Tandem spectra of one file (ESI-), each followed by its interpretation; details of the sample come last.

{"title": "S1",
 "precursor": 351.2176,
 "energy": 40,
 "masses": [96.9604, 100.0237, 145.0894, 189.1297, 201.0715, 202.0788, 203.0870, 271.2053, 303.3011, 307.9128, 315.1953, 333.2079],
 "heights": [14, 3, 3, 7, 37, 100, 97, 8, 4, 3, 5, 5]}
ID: Ion formula probably C20H31O5-. Much of the strong signal is not assigned to this ion. tR 0.6 min.

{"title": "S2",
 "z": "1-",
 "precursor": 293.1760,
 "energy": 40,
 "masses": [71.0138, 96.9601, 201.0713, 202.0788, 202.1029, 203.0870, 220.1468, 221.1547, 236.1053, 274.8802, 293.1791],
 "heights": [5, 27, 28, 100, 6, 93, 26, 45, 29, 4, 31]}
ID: Ion formula probably C17H25O4-. Much of the strong signal is not assigned to this ion. tR 0.6 min.

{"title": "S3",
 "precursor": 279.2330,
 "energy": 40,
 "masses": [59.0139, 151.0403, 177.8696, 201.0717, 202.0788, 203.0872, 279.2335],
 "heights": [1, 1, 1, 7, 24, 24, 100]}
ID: Ion formula probably C18H31O2-. tR 0.6 min.

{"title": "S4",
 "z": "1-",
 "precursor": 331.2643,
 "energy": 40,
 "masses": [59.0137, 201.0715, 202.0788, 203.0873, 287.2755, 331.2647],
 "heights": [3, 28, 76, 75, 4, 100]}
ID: Ion formula C22H35O2-; adduct and structure open. Much of the strong signal is not assigned to this ion. tR 0.6 min.

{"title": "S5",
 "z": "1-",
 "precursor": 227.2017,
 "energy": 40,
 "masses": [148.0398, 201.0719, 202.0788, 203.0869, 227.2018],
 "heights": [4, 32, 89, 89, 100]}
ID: Ion formula C14H27O2-; adduct and structure open. Much of the strong signal is not assigned to this ion. tR 0.6 min.

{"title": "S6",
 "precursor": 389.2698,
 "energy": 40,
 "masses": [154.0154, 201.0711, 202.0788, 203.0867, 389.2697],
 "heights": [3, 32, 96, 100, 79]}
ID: Ion formula C24H37O4-; adduct and structure open. tR 0.6 min.

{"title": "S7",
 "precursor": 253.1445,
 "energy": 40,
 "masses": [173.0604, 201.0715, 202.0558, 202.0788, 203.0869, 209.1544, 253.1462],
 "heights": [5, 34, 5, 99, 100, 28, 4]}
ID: Ion formula C14H21O4-; adduct and structure open. This scan alone may not settle the call. Much of the strong signal is not assigned to this ion. The spectrum may be mixed. tR 0.6 min.

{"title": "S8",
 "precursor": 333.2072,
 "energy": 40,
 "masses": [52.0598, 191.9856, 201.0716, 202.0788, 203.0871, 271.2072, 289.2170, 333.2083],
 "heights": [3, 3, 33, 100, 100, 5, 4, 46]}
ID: Ion formula probably C20H29O4-. Much of the strong signal is not assigned to this ion. tR 0.6 min.

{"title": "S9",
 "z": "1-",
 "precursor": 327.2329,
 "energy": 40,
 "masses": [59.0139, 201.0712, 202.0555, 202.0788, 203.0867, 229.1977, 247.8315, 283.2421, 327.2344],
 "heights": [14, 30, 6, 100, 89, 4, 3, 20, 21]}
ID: Ion formula C22H31O2-; adduct and structure open. Possibly formed in the source. Much of the strong signal is not assigned to this ion. tR 0.6 min.

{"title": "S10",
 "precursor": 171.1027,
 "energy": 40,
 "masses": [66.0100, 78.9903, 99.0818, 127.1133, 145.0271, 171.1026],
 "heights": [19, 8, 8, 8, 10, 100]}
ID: Ion C9H15O3-, likely [M-H]- of C9H16O3; structure open. tR 0.6 min.

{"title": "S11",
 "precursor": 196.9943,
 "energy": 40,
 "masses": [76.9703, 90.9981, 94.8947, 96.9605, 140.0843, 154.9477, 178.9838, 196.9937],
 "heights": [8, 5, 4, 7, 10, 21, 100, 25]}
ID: Neutral losses: H2O to 178.9838. Candidate ion formulas, none certain: C5H9O4S2- 0.57. The first would be C5H10O4S2 as [M-H]-. Under C5H9O4S2-: fragment formulas: 178.9838 C5H7O3S2-, 154.9477 C2H3O4S2-, 96.9605 HO4S-, 76.9703 CHO2S-. The spectrum may be mixed. tR 0.6 min.

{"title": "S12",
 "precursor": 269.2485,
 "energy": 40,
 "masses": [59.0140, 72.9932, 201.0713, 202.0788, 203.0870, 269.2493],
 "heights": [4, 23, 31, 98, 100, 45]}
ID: Ion formula probably C17H33O2-. Much of the strong signal is not assigned to this ion. The spectrum may be mixed. tR 0.6 min.

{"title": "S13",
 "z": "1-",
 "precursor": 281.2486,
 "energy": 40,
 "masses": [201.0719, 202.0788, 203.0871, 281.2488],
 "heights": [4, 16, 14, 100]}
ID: Ion formula C18H33O2-; adduct and structure open. tR 0.6 min.

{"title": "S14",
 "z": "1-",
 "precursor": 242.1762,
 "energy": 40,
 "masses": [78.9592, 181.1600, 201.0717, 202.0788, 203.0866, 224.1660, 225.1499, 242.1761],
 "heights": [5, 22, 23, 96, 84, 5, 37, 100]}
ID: Ion C13H24NO3-, likely [M-H]- of C13H25NO3; structure open. Much of the strong signal is not assigned to this ion. tR 0.6 min.

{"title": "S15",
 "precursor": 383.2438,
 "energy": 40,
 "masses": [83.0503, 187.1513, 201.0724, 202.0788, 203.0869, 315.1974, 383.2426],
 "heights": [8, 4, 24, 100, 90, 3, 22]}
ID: Ion formula probably C21H35O6-. tR 0.6 min.

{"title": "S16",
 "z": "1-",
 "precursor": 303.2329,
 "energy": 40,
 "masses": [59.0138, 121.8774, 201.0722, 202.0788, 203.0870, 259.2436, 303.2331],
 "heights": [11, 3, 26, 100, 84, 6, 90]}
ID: Ion formula probably C20H31O2-. Much of the strong signal is not assigned to this ion. tR 0.7 min.

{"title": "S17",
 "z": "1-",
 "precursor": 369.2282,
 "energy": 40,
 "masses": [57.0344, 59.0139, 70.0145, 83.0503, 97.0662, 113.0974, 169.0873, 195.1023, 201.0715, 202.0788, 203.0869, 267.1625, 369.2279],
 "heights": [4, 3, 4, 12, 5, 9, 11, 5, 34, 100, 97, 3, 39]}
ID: Ion formula C20H33O6-; adduct and structure open. This ion alone may not settle the call. tR 0.7 min.

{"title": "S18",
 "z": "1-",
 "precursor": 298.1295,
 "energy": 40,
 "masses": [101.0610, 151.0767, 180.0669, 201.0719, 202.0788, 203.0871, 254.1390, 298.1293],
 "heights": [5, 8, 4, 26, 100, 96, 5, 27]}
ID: By mass alone: 151.0767 C9H11O2-, 101.0610 C5H9O2-. tR 0.7 min.

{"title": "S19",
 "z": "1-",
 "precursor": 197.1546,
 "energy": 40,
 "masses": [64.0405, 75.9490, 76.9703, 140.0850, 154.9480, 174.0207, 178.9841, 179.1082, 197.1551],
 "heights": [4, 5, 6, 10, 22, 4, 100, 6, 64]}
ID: Ion formula probably C12H21O2-. Much of the strong signal is not assigned to this ion. tR 0.7 min.

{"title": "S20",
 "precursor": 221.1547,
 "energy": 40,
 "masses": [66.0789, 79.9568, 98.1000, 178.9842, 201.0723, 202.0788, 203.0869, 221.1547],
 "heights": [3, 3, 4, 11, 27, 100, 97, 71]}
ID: Ion formula probably C14H21O2-. Much of the strong signal is not assigned to this ion. tR 0.7 min.

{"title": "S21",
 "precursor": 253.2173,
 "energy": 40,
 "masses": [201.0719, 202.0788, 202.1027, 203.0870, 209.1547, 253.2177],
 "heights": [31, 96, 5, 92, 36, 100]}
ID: Ion C16H29O2-, likely [M-H]- of C16H30O2; structure open. Much of the strong signal is not assigned to this ion. The spectrum may be mixed. tR 0.7 min.

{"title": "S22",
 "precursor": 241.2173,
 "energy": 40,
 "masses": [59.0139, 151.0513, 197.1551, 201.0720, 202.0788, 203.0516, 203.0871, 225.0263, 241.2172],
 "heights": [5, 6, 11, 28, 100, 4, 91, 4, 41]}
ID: Ion formula C15H29O2-; adduct and structure open. Much of the strong signal is not assigned to this ion. The spectrum may be mixed. tR 0.7 min.

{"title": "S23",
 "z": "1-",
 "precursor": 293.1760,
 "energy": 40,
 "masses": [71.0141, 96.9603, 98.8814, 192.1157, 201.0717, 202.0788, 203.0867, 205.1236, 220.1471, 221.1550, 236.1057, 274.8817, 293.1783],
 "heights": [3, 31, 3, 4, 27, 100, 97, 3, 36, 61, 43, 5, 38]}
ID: Ion formula probably C17H25O4-. Much of the strong signal is not assigned to this ion. tR 0.7 min.

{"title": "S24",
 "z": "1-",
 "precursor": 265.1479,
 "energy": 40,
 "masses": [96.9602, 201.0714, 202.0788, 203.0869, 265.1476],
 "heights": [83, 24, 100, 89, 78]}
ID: Ion formula C12H25O4S-; adduct and structure open. Much of the strong signal is not assigned to this ion. tR 0.7 min.

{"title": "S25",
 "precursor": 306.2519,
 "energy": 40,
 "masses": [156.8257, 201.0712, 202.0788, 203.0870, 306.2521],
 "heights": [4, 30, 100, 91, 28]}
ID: Ion formula probably C20H33O2-. What was isolated is the M+1 isotope of that ion. tR 0.7 min.

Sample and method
MS platform: Thermo Orbitrap Exploris 120
Run details: run type: pooled QC; material: Colon; chromatography: HILIC; Premier ZHILIC column (2.1 × 100 mm, 1.7 μm)
Title: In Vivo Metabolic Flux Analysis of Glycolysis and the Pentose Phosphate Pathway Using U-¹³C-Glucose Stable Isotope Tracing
